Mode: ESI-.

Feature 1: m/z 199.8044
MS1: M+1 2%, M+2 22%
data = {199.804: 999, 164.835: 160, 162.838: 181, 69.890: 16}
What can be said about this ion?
Reads as inorganic or metal-containing ion. (p = 0.80). Eluted at 30.8 min. CE 21.5.

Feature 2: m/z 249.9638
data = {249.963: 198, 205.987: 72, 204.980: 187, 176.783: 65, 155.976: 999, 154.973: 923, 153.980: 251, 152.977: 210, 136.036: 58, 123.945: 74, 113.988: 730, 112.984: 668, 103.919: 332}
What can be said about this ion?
Reads as inorganic or metal-containing ion. (p = 0.80) The spectrum may be mixed. Eluted at 30.7 min. CE 21.5.

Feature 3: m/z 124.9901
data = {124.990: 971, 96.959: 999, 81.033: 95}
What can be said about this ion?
Reads as inorganic or metal-containing ion. This scan alone may not settle the call. (p = 0.78). Eluted at 30.6 min. CE 21.5.

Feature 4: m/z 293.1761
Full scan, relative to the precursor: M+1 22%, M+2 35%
data = {293.176: (468, "precursor"), 260.878: 819, 236.105: (999, "C13H16O4-•"), 221.154: (636, "C14H21O2- loss of C3H4O2"), 220.146: 83, 166.891: 109, 112.984: 170, 71.012: 51}
What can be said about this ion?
Ion C17H25O4-, likely [M-H]- of C17H26O4; structure open. This scan alone may not settle the call. (p = 0.86). Eluted at 30.7 min. CE 21.5.

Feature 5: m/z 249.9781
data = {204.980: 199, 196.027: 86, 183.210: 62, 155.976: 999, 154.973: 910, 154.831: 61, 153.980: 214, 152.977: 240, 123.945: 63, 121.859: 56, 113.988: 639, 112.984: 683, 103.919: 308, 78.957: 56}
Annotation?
Reads as inorganic or metal-containing ion. (p = 0.80) The spectrum may be mixed. Eluted at 30.7 min. CE 21.5.

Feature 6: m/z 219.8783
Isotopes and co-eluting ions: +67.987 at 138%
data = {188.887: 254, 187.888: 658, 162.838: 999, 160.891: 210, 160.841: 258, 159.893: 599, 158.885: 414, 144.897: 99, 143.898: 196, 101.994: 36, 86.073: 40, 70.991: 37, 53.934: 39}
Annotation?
Reads as inorganic or metal-containing ion. (p = 0.80). Eluted at 30.7 min. CE 21.5.

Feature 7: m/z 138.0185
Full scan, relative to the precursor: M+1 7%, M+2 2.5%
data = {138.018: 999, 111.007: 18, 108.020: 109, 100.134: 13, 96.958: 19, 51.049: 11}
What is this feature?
Reads as inorganic or metal-containing ion. This scan alone may not settle the call. (p = 0.78). Eluted at 30.7 min. CE 21.5.

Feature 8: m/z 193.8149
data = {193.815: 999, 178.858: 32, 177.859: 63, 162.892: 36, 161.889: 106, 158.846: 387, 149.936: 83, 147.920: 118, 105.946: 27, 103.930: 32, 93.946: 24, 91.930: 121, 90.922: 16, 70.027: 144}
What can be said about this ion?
Reads as inorganic or metal-containing ion. (p = 0.80) The spectrum may be mixed. Eluted at 30.7 min. CE 21.5.

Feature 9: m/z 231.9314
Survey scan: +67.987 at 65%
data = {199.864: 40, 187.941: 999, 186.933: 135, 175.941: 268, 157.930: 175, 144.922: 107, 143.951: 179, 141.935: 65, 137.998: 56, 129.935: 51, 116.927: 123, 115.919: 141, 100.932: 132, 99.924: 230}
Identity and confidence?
Reads as inorganic or metal-containing ion. (p = 0.80). Eluted at 30.6 min. CE 21.5.

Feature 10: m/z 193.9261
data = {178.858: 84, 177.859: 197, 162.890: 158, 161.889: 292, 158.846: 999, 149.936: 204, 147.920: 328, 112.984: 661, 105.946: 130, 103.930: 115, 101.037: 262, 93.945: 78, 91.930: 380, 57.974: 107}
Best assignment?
Reads as inorganic or metal-containing ion. (p = 0.80) The spectrum may be mixed. Eluted at 30.7 min. CE 21.5.

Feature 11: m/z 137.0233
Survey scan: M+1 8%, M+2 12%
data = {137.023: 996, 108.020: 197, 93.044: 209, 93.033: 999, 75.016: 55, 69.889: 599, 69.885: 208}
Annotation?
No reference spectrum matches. No formula scored well. Precursor loses CO2 to 93.033. Eluted at 30.6 min. CE 21.5.

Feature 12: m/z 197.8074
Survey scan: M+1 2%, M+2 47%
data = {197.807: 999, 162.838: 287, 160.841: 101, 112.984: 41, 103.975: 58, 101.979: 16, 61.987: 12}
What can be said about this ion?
Reads as inorganic or metal-containing ion. (p = 0.80). Eluted at 30.6 min. CE 21.5.

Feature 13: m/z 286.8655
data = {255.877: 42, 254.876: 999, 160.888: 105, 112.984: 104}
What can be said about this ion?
Reads as inorganic or metal-containing ion. This scan alone may not settle the call. (p = 0.78). Eluted at 30.6 min. CE 21.5.

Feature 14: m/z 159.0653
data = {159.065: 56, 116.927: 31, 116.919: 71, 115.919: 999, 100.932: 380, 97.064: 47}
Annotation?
Reads as inorganic or metal-containing ion. (p = 0.80) The spectrum may be mixed. Eluted at 30.7 min. CE 21.5.

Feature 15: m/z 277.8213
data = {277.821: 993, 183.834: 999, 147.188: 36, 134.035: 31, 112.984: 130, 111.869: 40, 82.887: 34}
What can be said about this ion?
Reads as inorganic or metal-containing ion. This scan alone may not settle the call. (p = 0.78). Eluted at 30.6 min. CE 21.5.

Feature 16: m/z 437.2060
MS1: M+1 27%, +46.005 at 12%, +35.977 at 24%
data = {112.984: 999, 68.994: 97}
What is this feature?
Best ion formula, uncertain: C23H30N2NaO5-. Another ion of the same compound would help confirm this. Eluted at 30.7 min. CE 21.5.

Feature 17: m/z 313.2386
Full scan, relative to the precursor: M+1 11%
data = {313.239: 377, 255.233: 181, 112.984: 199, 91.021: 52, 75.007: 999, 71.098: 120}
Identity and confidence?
Ion C18H33O4-, likely [M-H]- of C18H34O4; structure open. Some main peaks are unassigned, so the spectrum may be mixed. Eluted at 30.6 min. CE 21.5.

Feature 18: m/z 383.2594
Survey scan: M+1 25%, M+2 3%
data = {383.259: (999, "precursor"), 337.218: (7, "C23H29O2- loss of C2H6O"), 207.139: (14, "C13H19O2-"), 163.112: 16}
What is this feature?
Ion C25H35O3-, likely [M-H]- of C25H36O3; structure open. (p = 0.99). Eluted at 30.6 min. CE 21.5.

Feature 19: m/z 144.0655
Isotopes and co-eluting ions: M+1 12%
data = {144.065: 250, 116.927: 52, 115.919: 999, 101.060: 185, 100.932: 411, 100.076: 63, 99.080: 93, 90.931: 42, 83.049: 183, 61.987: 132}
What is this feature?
Reads as inorganic or metal-containing ion. (p = 0.80). Eluted at 30.6 min. CE 21.5.

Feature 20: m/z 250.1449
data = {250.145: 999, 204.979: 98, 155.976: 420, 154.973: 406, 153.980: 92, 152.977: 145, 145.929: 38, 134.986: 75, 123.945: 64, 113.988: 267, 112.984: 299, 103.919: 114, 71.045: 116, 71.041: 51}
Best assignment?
Reads as inorganic or metal-containing ion. (p = 0.80) The spectrum may be mixed. Eluted at 30.7 min. CE 21.5.

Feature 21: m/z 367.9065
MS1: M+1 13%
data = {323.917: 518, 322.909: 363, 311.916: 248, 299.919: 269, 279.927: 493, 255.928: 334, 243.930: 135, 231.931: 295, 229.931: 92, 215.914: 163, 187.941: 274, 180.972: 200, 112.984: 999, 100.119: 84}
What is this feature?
Reads as inorganic or metal-containing ion. (p = 0.80). Eluted at 30.7 min. CE 21.5.

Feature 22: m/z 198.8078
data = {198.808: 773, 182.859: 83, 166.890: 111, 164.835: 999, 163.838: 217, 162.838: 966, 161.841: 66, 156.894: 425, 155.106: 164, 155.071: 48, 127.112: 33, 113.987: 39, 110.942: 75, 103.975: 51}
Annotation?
Reads as inorganic or metal-containing ion. (p = 0.80) The spectrum may be mixed. Eluted at 30.6 min. CE 21.5.

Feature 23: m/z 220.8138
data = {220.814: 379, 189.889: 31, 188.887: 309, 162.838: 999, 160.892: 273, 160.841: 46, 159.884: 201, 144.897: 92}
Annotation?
Reads as inorganic or metal-containing ion. (p = 0.80). Eluted at 30.8 min. CE 21.5.

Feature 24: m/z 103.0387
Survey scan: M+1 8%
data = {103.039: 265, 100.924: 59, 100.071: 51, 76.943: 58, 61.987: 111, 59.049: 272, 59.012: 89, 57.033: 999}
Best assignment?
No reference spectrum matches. No formula scored well. Precursor loses CO2 to 59.049, CH2O2 to 57.033. Eluted at 30.6 min. CE 21.5.

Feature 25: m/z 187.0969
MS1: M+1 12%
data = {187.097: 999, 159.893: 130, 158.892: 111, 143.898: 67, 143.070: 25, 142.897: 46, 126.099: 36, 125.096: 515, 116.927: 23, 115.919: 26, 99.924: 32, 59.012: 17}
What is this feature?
Reads as inorganic or metal-containing ion. This scan alone may not settle the call. (p = 0.78). Eluted at 30.6 min. CE 21.5.

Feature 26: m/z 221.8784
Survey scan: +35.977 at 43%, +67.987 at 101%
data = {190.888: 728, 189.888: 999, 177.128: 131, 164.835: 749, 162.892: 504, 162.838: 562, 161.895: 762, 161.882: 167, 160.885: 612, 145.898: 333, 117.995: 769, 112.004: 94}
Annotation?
Reads as inorganic or metal-containing ion. (p = 0.80). Eluted at 30.6 min. CE 21.5.

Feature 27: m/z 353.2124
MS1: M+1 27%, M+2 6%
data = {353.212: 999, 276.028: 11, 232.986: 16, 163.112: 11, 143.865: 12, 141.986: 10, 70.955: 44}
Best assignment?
Best ion formula, uncertain: C23H29O3-. This scan alone may not settle the call. Eluted at 30.5 min. CE 21.5.

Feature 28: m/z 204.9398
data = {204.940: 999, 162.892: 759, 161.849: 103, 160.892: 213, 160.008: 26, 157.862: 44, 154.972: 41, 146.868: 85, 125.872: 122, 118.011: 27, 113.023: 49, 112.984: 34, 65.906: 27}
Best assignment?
Reads as inorganic or metal-containing ion. (p = 0.80). Eluted at 30.7 min. CE 21.5.

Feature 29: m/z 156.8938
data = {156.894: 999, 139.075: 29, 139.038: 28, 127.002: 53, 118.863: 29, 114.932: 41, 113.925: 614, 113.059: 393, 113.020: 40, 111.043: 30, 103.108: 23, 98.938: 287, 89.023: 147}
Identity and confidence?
Reads as inorganic or metal-containing ion. (p = 0.80) The spectrum may be mixed. Eluted at 30.7 min. CE 21.5.

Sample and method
Species: Solanum lycopersicum
Mass spectrometer: Thermo Q Exactive Plus Orbitrap
Preparation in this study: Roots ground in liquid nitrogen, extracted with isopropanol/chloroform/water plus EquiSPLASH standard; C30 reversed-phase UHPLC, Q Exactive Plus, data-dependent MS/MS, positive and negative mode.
Sample: treatment: hypoxia (48 h waterlogging); extract: isopropanol/chloroform/methanol lipid extraction; strain: Moneymaker; method: C30 reversed phase, negative mode; material: roots
Title: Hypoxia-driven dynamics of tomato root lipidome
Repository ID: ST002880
